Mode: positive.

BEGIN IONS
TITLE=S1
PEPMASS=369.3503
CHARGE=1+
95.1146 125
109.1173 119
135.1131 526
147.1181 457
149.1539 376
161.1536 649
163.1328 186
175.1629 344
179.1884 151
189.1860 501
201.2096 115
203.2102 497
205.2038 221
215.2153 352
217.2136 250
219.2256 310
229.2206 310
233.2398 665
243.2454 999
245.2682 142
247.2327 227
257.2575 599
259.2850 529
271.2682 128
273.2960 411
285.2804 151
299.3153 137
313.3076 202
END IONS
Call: Ion formula probably C27H45+. A better scan would help confirm this. Some main peaks are unassigned, so the spectrum may be mixed. Retention 28.4 min.

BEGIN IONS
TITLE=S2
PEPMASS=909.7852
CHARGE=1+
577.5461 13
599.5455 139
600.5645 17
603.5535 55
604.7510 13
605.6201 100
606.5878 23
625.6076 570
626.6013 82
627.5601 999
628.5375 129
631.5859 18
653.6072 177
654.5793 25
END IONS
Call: Ion formula C57H106NaO6+; adduct and structure open. A better scan would help confirm this. Retention 28.6 min.

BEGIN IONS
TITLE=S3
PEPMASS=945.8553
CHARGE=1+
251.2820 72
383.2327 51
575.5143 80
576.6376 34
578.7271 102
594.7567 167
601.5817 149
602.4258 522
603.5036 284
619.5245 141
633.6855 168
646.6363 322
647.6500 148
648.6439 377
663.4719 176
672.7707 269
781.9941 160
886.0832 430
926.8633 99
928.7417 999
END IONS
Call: Ion formula probably C59H113N2O6+. Another ion of the same compound would help confirm this. Retention 28.6 min.

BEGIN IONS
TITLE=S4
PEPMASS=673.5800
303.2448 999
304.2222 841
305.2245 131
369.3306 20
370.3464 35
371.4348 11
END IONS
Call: Ion formula probably C45H76NaO2+. What was isolated is the M+2 isotope of that ion. Retention 28.5 min.

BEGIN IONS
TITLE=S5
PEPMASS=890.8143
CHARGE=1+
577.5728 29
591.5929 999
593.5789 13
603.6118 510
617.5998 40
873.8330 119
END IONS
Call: Ion formula C56H108NO6+; adduct and structure open. Class: Glycerolipids. A better scan would help confirm this. Estimated probability 0.98. Retention 28.3 min.

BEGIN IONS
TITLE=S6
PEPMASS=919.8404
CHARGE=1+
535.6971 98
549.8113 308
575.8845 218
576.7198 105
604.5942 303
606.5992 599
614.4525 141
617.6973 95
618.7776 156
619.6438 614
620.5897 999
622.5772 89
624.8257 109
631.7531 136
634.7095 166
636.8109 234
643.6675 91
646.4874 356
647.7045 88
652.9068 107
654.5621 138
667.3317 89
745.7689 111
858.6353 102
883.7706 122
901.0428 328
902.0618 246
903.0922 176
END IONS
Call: Ion formula probably C57H111N2O6+. Another ion of the same compound would help confirm this. Retention 28.6 min.

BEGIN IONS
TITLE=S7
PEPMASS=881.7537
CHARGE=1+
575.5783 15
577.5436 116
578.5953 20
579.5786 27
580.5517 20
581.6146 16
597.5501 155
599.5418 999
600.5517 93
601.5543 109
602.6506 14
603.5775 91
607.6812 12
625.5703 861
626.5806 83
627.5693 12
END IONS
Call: Ion formula C55H102NaO6+; adduct and structure open. A better scan would help confirm this. Retention 28.2 min.

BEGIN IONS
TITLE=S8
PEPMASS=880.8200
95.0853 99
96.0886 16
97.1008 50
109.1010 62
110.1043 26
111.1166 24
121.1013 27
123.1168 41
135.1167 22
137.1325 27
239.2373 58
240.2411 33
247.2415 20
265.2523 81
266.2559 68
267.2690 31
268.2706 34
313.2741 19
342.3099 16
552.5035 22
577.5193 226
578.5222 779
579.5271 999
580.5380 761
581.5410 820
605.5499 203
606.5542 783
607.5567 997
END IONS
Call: Ion formula C55H108NO6+; adduct and structure open. What was isolated is the M+2 isotope of that ion. Retention 28.6 min.

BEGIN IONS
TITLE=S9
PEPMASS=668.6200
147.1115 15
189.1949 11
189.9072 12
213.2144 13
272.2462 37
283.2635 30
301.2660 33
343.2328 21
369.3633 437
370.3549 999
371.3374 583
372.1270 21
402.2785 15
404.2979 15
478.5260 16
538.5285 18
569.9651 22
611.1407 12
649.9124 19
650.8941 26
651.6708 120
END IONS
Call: Ion formula probably C41H82NO5+. A better scan would help confirm this. Retention 28.6 min.

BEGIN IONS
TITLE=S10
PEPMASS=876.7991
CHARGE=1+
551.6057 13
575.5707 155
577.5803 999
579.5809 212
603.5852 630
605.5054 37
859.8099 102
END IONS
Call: Ion formula C55H106NO6+; adduct and structure open. A better scan would help confirm this. Retention 28.3 min.

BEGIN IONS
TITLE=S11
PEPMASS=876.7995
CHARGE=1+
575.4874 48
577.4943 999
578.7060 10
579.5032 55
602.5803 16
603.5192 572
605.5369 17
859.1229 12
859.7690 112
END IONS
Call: Ion formula probably C55H106NO6+. Some main peaks are unassigned, so the spectrum may be mixed. Retention 28.5 min.

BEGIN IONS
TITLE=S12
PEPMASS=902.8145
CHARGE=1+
339.2390 12
341.3342 14
551.6353 14
575.5203 21
577.5493 81
579.5573 85
601.5297 393
602.6217 13
603.5581 999 C39H73NO3+•
604.7056 11
605.5320 387
607.5684 62
620.6897 14
629.5510 109 C41H73O4+
867.8869 58
884.9697 28
885.8025 314
END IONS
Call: Ion formula probably C57H108NO6+. Estimated probability 0.66. Retention 28.4 min.

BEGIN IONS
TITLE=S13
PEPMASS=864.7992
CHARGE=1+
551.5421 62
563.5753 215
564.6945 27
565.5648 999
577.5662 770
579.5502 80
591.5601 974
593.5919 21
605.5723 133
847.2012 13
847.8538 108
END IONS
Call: Ion formula probably C54H106NO6+. A better scan would help confirm this. Retention 28.4 min.

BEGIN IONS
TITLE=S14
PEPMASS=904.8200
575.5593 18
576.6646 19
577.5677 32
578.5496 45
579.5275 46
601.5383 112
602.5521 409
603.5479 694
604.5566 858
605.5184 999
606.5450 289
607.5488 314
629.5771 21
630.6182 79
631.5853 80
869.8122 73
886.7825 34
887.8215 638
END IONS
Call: Ion formula probably C57H108NO6+. What was isolated is the M+2 isotope of that ion. Retention 28.2 min.

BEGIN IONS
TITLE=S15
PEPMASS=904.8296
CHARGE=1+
577.5612 171
603.6490 473
605.5844 999 C40H77O3+
631.6181 182
887.8376 130
END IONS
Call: Ion formula probably C57H110NO6+. Retention 28.6 min.

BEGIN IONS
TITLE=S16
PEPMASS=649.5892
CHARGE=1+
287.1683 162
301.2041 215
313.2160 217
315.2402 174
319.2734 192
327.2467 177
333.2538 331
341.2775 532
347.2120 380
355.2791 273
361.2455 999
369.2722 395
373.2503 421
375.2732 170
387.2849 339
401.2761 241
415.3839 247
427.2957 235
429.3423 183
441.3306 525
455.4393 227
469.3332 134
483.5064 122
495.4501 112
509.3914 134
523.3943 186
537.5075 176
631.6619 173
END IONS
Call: Ion formula probably C45H77O2+. A better scan would help confirm this. Some main peaks are unassigned, so the spectrum may be mixed. Retention 28.5 min.

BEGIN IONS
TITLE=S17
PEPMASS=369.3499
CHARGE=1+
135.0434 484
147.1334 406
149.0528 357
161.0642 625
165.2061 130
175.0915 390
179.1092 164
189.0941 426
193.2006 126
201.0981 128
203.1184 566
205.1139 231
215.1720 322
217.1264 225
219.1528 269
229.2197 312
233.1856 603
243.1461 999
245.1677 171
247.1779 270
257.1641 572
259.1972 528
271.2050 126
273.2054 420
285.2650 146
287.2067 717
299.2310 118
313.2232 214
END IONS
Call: Ion formula C27H45+; adduct and structure open. A better scan would help confirm this. Some main peaks are unassigned, so the spectrum may be mixed. Retention 28.2 min.

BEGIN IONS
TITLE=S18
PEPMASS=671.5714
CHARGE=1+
95.0851 18
109.1011 19
121.1006 11
123.1168 15
135.1164 25
147.1167 47 C11H15+
149.1321 21
161.1323 44 C12H17+
175.1479 23
203.1787 13
215.1786 12
243.2109 18
287.2727 11
303.2293 975 C18H32NaO2+
369.3510 153 C27H45+
671.5735 999 C45H76NaO2+ (precursor)
END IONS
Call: Tentatively the lipid CE 18:2 (C45H76O2, [M+Na]+). Estimated probability 0.58. Retention 28.6 min.

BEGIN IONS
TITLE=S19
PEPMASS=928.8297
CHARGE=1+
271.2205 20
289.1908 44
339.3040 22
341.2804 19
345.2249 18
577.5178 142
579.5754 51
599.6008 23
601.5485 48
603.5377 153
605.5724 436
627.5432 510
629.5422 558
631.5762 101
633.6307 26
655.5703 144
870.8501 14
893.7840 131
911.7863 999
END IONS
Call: Ion formula probably C59H110NO6+. A better scan would help confirm this. Retention 28.3 min.

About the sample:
Organism or sample type: Homo sapiens
Mass spectrometer: LTQ Velos ETD
Method: LC-MS/MS lipidomics positive mode
Material: blood plasma
Clinical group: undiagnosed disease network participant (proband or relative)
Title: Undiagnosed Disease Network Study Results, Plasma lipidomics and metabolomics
